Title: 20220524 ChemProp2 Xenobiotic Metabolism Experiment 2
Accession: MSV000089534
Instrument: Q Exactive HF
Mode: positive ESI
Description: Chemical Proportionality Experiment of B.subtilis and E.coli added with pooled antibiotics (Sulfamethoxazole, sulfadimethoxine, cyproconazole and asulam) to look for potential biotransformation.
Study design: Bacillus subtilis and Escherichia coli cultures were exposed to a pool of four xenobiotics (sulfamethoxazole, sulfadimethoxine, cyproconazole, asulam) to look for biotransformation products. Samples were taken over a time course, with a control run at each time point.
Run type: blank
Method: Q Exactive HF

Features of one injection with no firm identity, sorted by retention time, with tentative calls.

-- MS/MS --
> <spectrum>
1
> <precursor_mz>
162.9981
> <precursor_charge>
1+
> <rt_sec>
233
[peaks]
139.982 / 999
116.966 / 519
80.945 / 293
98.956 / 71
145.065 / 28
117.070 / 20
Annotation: Reads as inorganic or metal-containing ion. Estimated probability 0.80.

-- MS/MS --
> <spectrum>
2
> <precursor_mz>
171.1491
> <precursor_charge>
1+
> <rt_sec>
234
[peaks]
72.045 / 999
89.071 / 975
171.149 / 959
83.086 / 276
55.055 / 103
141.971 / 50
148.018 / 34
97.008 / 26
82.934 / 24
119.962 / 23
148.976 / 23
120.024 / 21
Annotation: C9H19N2O+; most likely C9H18N2O as [M+H]+. No structure assigned. Estimated probability 0.90.
Candidates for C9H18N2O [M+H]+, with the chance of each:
  3-Cyclohexyl-1,1-dimethylurea, CN(C)C(=O)NC1CCCCC1 28%
  none of these 72%
Peak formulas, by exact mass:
  55.055 = C4H7+
  72.045 = C3H6NO+ (C6H13N lost)
  83.086 = C6H11+ (C3H8N2O lost)
  89.071 = C3H9N2O+ (C6H10 lost)
  171.149 = precursor

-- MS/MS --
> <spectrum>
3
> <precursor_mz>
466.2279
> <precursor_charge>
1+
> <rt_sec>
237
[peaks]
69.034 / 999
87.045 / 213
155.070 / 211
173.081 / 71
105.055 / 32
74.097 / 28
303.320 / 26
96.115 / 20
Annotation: [M+NH4]+ of C20H32O11; best candidate, uncertain: CC(O)CC(=O)OC(C)CC(=O)OC(C)CC(=O)OC(C)CC(=O)OC(C)CC(=O)O. Class: Carboxylic acids and derivatives. Estimated probability 0.67.
Candidates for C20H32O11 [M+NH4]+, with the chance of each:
  CC(O)CC(=O)OC(C)CC(=O)OC(C)CC(=O)OC(C)CC(=O)OC(C)CC(=O)O 67%
  none of these 33%
Peak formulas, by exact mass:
  69.034 = C4H5O+
  87.045 = C4H7O2+
  155.070 = C8H11O3+
  173.081 = C8H13O4+

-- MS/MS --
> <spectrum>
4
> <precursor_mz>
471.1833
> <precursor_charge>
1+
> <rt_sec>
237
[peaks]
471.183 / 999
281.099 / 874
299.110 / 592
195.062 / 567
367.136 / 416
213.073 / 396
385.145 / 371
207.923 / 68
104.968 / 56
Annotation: Likely CC(O)CC(=O)OC(C)CC(=O)OC(C)CC(=O)OC(C)CC(=O)OC(C)CC(=O)O (C20H32O11, [M+Na]+). Class: Carboxylic acids and derivatives. Estimated probability 0.78.
Candidates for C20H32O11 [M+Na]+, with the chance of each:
  CC(O)CC(=O)OC(C)CC(=O)OC(C)CC(=O)OC(C)CC(=O)OC(C)CC(=O)O 78%
  none of these 22%
Peak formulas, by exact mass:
  195.062 = C8H12NaO4+
  213.073 = C8H14NaO5+
  281.099 = C12H18NaO6+
  299.110 = C12H20NaO7+
  367.136 = C16H24NaO8+
  471.183 = precursor

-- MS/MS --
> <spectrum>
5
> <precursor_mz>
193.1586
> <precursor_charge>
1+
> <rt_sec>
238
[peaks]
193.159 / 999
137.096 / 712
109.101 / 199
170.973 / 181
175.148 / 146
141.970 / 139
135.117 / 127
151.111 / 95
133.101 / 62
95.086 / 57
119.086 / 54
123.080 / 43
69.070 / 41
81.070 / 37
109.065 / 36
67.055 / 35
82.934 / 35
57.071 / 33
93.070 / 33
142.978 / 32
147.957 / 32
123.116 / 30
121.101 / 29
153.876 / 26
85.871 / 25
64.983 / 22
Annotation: C13H21O+; most likely C13H20O as [M+H]+. No structure assigned. Estimated probability 0.79.
Candidates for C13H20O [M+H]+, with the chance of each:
  Ionone, CC(=O)C=CC1C(C)=CCCC1(C)C 42%
  3,5,5-trimethyl-6-(2-methylprop-1-enyl)cyclohex-3-en-1-one, CC(C)=CC1C(=O)CC(C)=CC1(C)C 4%
  none of these 54%
Peak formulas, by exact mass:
  57.071 = C4H9+
  67.055 = C5H7+
  69.070 = C5H9+
  81.070 = C6H9+
  93.070 = C7H9+
  95.086 = C7H11+ (C6H10O lost)
  109.065 = C7H9O+ (C6H12 lost)
  109.101 = C8H13+ (C5H8O lost)
  119.086 = C9H11+ (C4H10O lost)
  121.101 = C9H13+ (C4H8O lost)
  123.080 = C8H11O+ (C5H10 lost)
  123.116 = C9H15+ (C4H6O lost)
  133.101 = C10H13+ (C3H8O lost)
  135.117 = C10H15+ (C3H6O lost)
  137.096 = C9H13O+ (C4H8 lost)
  151.111 = C10H15O+ (C3H6 lost)
  175.148 = C13H19+ (H2O lost)
  193.159 = precursor

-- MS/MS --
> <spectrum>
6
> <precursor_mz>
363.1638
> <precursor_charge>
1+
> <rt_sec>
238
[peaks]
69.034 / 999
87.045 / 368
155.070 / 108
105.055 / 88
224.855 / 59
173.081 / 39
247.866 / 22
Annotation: [M+H]+ of C16H26O9; a weak lead is CC(O)CC(=O)OC(C)CC(=O)OC(C)CC(=O)OC(C)CC(=O)O or something close to it. Class: Carboxylic acids and derivatives. Estimated probability 0.52.
Candidates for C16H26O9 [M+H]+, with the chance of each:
  CC(O)CC(=O)OC(C)CC(=O)OC(C)CC(=O)OC(C)CC(=O)O 41%
  none of these 59%
Peak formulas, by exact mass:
  69.034 = C4H5O+
  87.045 = C4H7O2+
  105.055 = C4H9O3+
  155.070 = C8H11O3+

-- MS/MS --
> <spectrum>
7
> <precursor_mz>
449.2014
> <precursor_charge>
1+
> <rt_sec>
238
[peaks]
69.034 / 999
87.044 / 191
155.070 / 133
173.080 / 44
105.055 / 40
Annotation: Likely CC(O)CC(=O)OC(C)CC(=O)OC(C)CC(=O)OC(C)CC(=O)OC(C)CC(=O)O (C20H32O11, [M+H]+). Class: Carboxylic acids and derivatives. Estimated probability 0.77.
Candidates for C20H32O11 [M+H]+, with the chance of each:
  CC(O)CC(=O)OC(C)CC(=O)OC(C)CC(=O)OC(C)CC(=O)OC(C)CC(=O)O 77%
  none of these 23%
Peak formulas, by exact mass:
  69.034 = C4H5O+
  87.044 = C4H7O2+
  105.055 = C4H9O3+
  155.070 = C8H11O3+
  173.080 = C8H13O4+

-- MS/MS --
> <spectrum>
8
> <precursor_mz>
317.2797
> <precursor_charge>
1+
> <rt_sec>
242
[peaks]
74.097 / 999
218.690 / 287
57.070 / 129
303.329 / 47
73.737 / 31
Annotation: Best ion formula, uncertain: C17H37N2O3+. Estimated probability 0.55.
Peak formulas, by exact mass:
  57.070 = C4H9+
  74.097 = C4H12N+

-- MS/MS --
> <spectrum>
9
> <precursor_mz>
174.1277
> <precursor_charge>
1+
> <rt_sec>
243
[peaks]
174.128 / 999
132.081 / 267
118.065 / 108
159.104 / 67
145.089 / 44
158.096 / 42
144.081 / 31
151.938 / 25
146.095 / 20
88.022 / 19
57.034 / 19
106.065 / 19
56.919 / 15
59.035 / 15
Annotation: Likely 2,2,4-Trimethyl-1,2-dihydroquinoline, CC1=CC(C)(C)Nc2ccccc21 (C12H15N, [M+H]+). Class: Quinolines and derivatives. Estimated probability 0.86.
Candidates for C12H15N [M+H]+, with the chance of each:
  2,2,4-Trimethyl-1,2-dihydroquinoline, CC1=CC(C)(C)Nc2ccccc21 86%
  none of these 14%
Peak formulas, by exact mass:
  106.065 = C7H8N+ (C5H8 lost)
  118.065 = C8H8N+ (C4H8 lost)
  132.081 = C9H10N+ (C3H6 lost)
  144.081 = C10H10N+ (C2H6 lost)
  145.089 = C10H11N+•
  158.096 = C11H12N+ (CH4 lost)
  159.104 = C11H13N+•
  174.128 = precursor

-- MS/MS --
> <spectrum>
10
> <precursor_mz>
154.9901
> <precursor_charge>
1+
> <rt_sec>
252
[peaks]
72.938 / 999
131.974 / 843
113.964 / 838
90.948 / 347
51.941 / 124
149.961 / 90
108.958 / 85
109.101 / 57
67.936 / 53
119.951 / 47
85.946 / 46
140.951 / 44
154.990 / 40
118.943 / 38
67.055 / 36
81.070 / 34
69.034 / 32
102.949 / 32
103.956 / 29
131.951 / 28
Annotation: Reads as inorganic or metal-containing ion. Estimated probability 0.80.

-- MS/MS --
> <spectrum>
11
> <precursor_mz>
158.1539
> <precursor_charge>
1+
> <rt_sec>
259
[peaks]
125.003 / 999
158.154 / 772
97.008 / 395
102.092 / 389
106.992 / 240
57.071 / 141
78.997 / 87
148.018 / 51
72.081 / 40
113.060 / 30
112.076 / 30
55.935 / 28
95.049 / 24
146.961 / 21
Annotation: C9H20NO+; most likely C9H19NO as [M+H]+. No structure assigned.

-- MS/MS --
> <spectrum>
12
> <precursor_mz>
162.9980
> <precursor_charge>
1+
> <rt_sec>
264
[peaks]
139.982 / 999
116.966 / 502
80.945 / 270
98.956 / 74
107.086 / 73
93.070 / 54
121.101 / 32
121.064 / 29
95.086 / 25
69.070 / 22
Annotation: Reads as inorganic or metal-containing ion. Estimated probability 0.80.

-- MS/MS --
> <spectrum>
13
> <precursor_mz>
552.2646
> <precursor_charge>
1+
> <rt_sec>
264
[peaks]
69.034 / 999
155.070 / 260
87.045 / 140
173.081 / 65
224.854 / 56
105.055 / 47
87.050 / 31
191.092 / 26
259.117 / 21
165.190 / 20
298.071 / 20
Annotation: Likely CC(O)CC(=O)OC(C)CC(=O)OC(C)CC(=O)OC(C)CC(=O)OC(C)CC(=O)OC(C)CC(=O)O (C24H38O13, [M+NH4]+). Class: Carboxylic acids and derivatives. Estimated probability 0.78.
Candidates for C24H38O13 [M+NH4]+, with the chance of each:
  CC(O)CC(=O)OC(C)CC(=O)OC(C)CC(=O)OC(C)CC(=O)OC(C)CC(=O)OC(C)CC(=O)O 78%
  none of these 22%
Peak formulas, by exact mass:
  69.034 = C4H5O+
  87.045 = C4H7O2+
  105.055 = C4H9O3+
  155.070 = C8H11O3+
  173.081 = C8H13O4+

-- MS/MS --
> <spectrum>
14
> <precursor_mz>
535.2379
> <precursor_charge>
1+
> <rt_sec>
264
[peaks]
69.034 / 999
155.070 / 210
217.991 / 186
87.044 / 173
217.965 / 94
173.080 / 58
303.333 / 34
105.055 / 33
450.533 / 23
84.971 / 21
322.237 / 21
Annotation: Likely CC(O)CC(=O)OC(C)CC(=O)OC(C)CC(=O)OC(C)CC(=O)OC(C)CC(=O)OC(C)CC(=O)O (C24H38O13, [M+H]+). Estimated probability 0.72.
Candidates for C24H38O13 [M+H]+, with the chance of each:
  CC(O)CC(=O)OC(C)CC(=O)OC(C)CC(=O)OC(C)CC(=O)OC(C)CC(=O)OC(C)CC(=O)O 72%
  none of these 28%
Peak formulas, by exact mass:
  69.034 = C4H5O+
  87.044 = C4H7O2+
  155.070 = C8H11O3+
  173.080 = C8H13O4+

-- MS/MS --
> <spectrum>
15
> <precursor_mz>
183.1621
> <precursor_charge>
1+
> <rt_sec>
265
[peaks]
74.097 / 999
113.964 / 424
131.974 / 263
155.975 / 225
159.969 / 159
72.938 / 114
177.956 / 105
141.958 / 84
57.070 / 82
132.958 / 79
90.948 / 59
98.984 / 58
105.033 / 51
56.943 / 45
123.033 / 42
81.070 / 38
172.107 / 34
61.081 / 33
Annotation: Small ions: 74.097 C4H12N+.
